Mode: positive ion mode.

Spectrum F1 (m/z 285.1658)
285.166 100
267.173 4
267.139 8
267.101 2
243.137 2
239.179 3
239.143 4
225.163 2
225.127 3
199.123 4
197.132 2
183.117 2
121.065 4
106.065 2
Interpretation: Likely calcium adduct ion: CaC13H29N2S+. RT 980 s.

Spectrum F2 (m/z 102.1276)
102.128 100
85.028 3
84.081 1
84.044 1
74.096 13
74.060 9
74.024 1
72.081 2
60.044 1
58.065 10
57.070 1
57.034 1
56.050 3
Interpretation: [M+H]+ of C6H15N; best candidate, uncertain: Triethylamine, CCN(CC)CC. Class: Organonitrogen compounds. RT 986 s.
Structure candidates for C6H15N [M+H]+, most likely first: Triethylamine, CCN(CC)CC, p=0.56; something else, p=0.44
Assigned peaks: 57.070: C4H9+ (C2H7N lost); 58.065: C3H8N+ (C3H8 lost); 72.081: C4H10N+ (C2H6 lost); 74.096: C4H12N+ (C2H4 lost); 102.128: precursor

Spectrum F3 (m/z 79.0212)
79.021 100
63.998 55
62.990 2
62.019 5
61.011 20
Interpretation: C2H6OS, seen as [M+H]+; assigned to Dimethyl sulfoxide, C[S+](C)[O-]. RT 965 s.
Structure candidates for C2H6OS [M+H]+, most likely first: Dimethyl sulfoxide, C[S+](C)[O-], p=0.90; something else, p=0.10
Assigned peaks: 61.011: C2H5S+ (H2O lost); 62.990: CH3OS+ (CH4 lost); 79.021: precursor

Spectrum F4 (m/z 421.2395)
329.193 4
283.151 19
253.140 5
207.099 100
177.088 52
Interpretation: [M+H]+ of C16H32N6O7, probably COCOCN(COC)c1nc(N(COC)COC)nc(N(COC)COC)n1. Class: Organonitrogen compounds. RT 971 s.
Structure candidates for C16H32N6O7 [M+H]+, most likely first: COCOCN(COC)c1nc(N(COC)COC)nc(N(COC)COC)n1, p=0.75; something else, p=0.25
Assigned peaks: 253.140: C9H21N2O6+; 283.151: C10H23N2O7+; 329.193: C13H25N6O4+ (C3H8O3 lost)

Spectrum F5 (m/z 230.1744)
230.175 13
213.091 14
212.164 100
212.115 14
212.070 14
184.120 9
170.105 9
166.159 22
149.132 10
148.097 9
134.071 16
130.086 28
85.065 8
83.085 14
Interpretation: C12H24NO3+; most likely C12H23NO3 as [M+H]+. No structure assigned. RT 974 s.
Assigned peaks: 83.085: C6H11+; 85.065: C5H9O+; 130.086: C6H12NO2+; 148.097: C6H14NO3+ (C6H10 lost); 149.132: C11H17+ (CH7NO3 lost); 166.159: C11H20N+ (CH2O2 + H2O lost); 212.164: C12H22NO2+ (H2O lost); 230.175: precursor

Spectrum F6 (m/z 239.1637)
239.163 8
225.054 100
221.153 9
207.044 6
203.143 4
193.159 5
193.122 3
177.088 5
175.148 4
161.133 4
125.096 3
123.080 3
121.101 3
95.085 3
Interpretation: The ion is C14H23O3+. Much of the strong signal is not assigned to this ion. RT 969 s.

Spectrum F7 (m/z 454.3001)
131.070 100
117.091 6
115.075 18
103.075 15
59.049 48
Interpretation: Tentative composition C21H44NO9+. RT 987 s.
Assigned peaks: 59.049: C3H7O+; 103.075: C5H11O2+; 115.075: C6H11O2+; 117.091: C6H13O2+; 131.070: C6H11O3+

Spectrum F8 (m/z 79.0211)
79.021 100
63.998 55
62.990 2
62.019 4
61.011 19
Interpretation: C2H6OS, seen as [M+H]+; assigned to Dimethyl sulfoxide, C[S+](C)[O-]. RT 976 s.
Structure candidates for C2H6OS [M+H]+, most likely first: Dimethyl sulfoxide, C[S+](C)[O-], p=0.90; something else, p=0.10
Assigned peaks: 61.011: C2H5S+ (H2O lost); 79.021: precursor

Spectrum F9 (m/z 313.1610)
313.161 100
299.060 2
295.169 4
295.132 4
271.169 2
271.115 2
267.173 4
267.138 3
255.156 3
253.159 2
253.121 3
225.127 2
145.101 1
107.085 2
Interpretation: Tentative composition C14H26NaO6+. This spectrum alone may not be enough to confirm it. RT 963 s.

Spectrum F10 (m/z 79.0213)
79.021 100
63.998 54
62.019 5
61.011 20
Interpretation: C2H6OS, seen as [M+H]+; assigned to Dimethyl sulfoxide, C[S+](C)[O-]. RT 987 s.
Structure candidates for C2H6OS [M+H]+, most likely first: Dimethyl sulfoxide, C[S+](C)[O-], p=0.90; something else, p=0.10
Assigned peaks: 61.011: C2H5S+ (H2O lost); 79.021: precursor

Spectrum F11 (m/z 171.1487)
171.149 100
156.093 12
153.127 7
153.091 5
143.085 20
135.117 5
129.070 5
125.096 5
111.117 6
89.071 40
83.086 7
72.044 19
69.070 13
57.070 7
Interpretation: Tentatively 3-Cyclohexyl-1,1-dimethylurea, CN(C)C(=O)NC1CCCCC1 or a related isomer (C9H18N2O, [M+H]+). RT 974 s.
Structure candidates for C9H18N2O [M+H]+, most likely first: 3-Cyclohexyl-1,1-dimethylurea, CN(C)C(=O)NC1CCCCC1, p=0.32; something else, p=0.68
Assigned peaks: 57.070: C4H9+; 69.070: C5H9+; 72.044: C3H6NO+ (C6H13N lost); 83.086: C6H11+ (C3H8N2O lost); 89.071: C3H9N2O+ (C6H10 lost); 111.117: C8H15+ (CH4N2O lost); 125.096: C8H13O+ (CH6N2 lost); 171.149: precursor

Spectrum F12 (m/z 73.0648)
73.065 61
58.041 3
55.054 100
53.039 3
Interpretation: C4H9O+; most likely C4H8O as [M+H]+. No structure assigned. Class: Organooxygen compounds. RT 972 s.
Structure candidates for C4H8O [M+H]+, most likely first: Butanone, CCC(C)=O, p=0.47; 2-methylpropanal, CC(C)C=O, p=0.11; something else, p=0.42
Assigned peaks: 55.054: C4H7+ (H2O lost); 73.065: precursor

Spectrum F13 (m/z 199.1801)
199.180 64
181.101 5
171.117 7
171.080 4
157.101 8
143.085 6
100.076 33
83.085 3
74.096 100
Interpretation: Tentatively 3-cyclohexyl-1,1-diethylurea, CCN(CC)C(=O)NC1CCCCC1 or a related isomer (C11H22N2O, [M+H]+). Class: Organic carbonic acids and derivatives. RT 973 s.
Structure candidates for C11H22N2O [M+H]+, most likely first: 3-cyclohexyl-1,1-diethylurea, CCN(CC)C(=O)NC1CCCCC1, p=0.27; something else, p=0.73
Assigned peaks: 74.096: C4H12N+; 100.076: C5H10NO+ (C6H13N lost); 199.180: precursor

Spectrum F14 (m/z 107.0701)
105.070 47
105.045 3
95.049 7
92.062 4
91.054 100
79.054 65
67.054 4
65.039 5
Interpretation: The ion is C4H11O3+. This scan alone may not settle the call. RT 974 s.

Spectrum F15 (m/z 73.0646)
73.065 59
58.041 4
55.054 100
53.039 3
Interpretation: C4H9O+; most likely C4H8O as [M+H]+. No structure assigned. Class: Organooxygen compounds. RT 983 s.
Structure candidates for C4H8O [M+H]+, most likely first: Butanone, CCC(C)=O, p=0.47; 2-methylpropanal, CC(C)C=O, p=0.11; something else, p=0.42
Assigned peaks: 55.054: C4H7+ (H2O lost); 73.065: precursor

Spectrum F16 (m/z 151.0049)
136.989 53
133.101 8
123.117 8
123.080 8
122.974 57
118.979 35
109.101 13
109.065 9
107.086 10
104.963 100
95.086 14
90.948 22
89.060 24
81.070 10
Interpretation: Reads as inorganic or metal-containing ion. RT 965 s.

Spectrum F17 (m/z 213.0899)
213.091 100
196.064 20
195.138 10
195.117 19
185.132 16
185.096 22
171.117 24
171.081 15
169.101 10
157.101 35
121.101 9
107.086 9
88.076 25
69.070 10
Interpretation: C14H13O2+; most likely C14H12O2 as [M+H]+. No structure assigned. RT 972 s.

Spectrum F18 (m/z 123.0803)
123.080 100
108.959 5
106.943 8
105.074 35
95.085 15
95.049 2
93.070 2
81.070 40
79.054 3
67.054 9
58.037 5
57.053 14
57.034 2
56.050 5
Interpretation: C8H11O+; most likely C8H10O as [M+H]+. No structure assigned. RT 970 s.

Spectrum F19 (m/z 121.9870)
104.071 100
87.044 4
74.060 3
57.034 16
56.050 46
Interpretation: Unknown. RT 963 s.

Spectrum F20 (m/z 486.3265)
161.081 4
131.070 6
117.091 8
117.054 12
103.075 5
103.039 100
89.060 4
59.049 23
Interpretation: C22H48NO10+; most likely C22H44O10 as [M+NH4]+. No structure assigned. Class: Carboxylic acids and derivatives. RT 985 s.
Structure candidates for C22H44O10 [M+NH4]+, most likely first: COCCOCCOCCOCCOCCOCCOCCOCCC(=O)OC(C)(C)C, p=0.22; CCOCCOCCOCCOCCOCCOCCOCCOCC(=O)OC(C)(C)C, p=0.07; COCCOCCCOCCOCCOCCOCCOCCOCC(=O)OC(C)(C)C (in silico), p=0.03; something else, p=0.68
Assigned peaks: 59.049: C3H7O+; 103.039: C4H7O3+; 103.075: C5H11O2+; 117.054: C5H9O3+; 117.091: C6H13O2+; 131.070: C6H11O3+; 161.081: C7H13O4+

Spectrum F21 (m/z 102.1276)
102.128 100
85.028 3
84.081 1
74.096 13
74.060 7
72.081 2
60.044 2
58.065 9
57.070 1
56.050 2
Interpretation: [M+H]+ of C6H15N; best candidate, uncertain: Triethylamine, CCN(CC)CC. Class: Organonitrogen compounds. RT 964 s.
Structure candidates for C6H15N [M+H]+, most likely first: Triethylamine, CCN(CC)CC, p=0.56; something else, p=0.44
Assigned peaks: 57.070: C4H9+ (C2H7N lost); 58.065: C3H8N+ (C3H8 lost); 72.081: C4H10N+ (C2H6 lost); 74.096: C4H12N+ (C2H4 lost); 102.128: precursor

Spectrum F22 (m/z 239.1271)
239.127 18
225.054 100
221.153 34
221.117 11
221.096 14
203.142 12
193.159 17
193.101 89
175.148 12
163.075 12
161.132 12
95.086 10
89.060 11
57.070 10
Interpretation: The ion is C13H19O4+. This scan alone may not settle the call. RT 980 s.

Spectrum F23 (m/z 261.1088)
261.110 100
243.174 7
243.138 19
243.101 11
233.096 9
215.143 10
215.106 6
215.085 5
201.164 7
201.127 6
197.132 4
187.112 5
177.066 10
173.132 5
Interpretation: Tentative composition C13H18NaO4+. This scan alone may not settle the call. RT 986 s.

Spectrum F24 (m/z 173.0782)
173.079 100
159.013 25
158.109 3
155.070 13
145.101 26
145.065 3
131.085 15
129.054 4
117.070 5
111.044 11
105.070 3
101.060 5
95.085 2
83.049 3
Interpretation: Unknown. RT 974 s.

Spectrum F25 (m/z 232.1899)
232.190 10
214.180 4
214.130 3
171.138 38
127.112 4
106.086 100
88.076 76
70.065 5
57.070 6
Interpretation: [M+H]+ of C12H25NO3, probably N,N-bis(2-hydroxyethyl)octanamide, CCCCCCCC(=O)N(CCO)CCO. Class: Fatty Acyls. RT 980 s.
Structure candidates for C12H25NO3 [M+H]+, most likely first: N,N-bis(2-hydroxyethyl)octanamide, CCCCCCCC(=O)N(CCO)CCO, p=0.78; something else, p=0.22
Assigned peaks: 57.070: C4H9+ (*CCCC); 70.065: C4H8N+; 88.076: C4H10NO+; 106.086: C4H12NO2+ (*N(CCO)CCO); 127.112: C8H15O+ (*C(=O)CCCCCCC); 171.138: C10H19O2+ (C2H7NO lost); 214.180: C12H24NO2+ (H2O lost); 232.190: precursor

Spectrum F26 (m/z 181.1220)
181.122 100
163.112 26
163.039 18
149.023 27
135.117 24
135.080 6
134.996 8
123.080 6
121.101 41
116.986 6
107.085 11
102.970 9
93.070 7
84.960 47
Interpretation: C11H17O2+; most likely C11H16O2 as [M+H]+. No structure assigned. RT 968 s.
Structure candidates for C11H16O2 [M+H]+, most likely first: Dihydroactinidiolide, CC1(C)CCCC2(C)OC(=O)C=C12, p=0.23; something else, p=0.77
Assigned peaks: 93.070: C7H9+ (C4H8O2 lost); 107.085: C8H11+ (C3H6O2 lost); 121.101: C9H13+ (C2H4O2 lost); 123.080: C8H11O+ (C3H6O lost); 135.080: C9H11O+ (C2H6O lost); 135.117: C10H15+ (CH2O2 lost); 163.112: C11H15O+ (H2O lost); 181.122: precursor

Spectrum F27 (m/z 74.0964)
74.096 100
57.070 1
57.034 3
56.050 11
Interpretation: Tentative composition C4H12N+. May be an in-source fragment. RT 987 s.

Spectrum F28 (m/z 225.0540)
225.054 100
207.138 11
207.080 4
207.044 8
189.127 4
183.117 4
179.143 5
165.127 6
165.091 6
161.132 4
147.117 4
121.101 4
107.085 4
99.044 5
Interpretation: The ion is C14H9O3+. May be an in-source fragment. RT 973 s.

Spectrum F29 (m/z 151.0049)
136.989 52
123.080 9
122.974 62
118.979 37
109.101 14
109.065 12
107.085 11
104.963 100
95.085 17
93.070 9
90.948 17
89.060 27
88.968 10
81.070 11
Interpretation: Reads as inorganic or metal-containing ion. RT 987 s.

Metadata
Acquired on: Q Exactive HF
Setting: river, Luxembourg monitoring
Method: LC-HRMS Q Exactive HF, positive mode
Material: river surface water
Extract: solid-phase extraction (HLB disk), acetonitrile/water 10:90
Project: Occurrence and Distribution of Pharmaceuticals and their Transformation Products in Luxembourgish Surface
